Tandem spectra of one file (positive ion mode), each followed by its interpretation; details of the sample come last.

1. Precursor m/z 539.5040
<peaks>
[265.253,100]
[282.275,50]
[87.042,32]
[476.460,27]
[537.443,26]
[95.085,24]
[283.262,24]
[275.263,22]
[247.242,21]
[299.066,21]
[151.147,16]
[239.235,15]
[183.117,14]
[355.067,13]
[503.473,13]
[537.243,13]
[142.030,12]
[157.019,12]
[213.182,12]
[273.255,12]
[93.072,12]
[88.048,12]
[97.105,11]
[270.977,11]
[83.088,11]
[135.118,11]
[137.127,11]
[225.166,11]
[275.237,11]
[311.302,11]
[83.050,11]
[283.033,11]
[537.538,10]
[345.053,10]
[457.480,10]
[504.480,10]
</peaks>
Ion formula probably C34H67O4+. Some main peaks are unassigned, so the spectrum may be mixed. Retention time: 724 s.

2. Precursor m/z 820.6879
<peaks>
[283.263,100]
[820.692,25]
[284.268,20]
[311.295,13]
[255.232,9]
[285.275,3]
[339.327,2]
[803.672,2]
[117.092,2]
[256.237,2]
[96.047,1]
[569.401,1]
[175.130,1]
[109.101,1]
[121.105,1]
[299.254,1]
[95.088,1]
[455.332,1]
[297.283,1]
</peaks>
Ion formula probably C46H94NO10+. Retention time: 605 s.
Chance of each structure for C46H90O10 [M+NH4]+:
- CCCCCCCCCCCCCCCC(=O)OCCOCCOCCOCCOCCOCCOCCOC(=O)CCCCCCCCCCCCCCC (0.33)
- none of these (0.67)

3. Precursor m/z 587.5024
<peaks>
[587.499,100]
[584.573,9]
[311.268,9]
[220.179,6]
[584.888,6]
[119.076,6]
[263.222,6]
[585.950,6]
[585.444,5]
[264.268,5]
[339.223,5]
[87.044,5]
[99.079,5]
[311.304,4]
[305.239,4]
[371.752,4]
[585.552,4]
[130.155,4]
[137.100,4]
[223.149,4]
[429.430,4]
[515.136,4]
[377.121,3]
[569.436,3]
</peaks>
The ion is C36H68NaO4+. Another ion of the same compound would help confirm this. Retention time: 727 s.

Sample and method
Organism: Homo sapiens
Instrument: maXis
Run details: method: maXis QTOF LC-MS
Study: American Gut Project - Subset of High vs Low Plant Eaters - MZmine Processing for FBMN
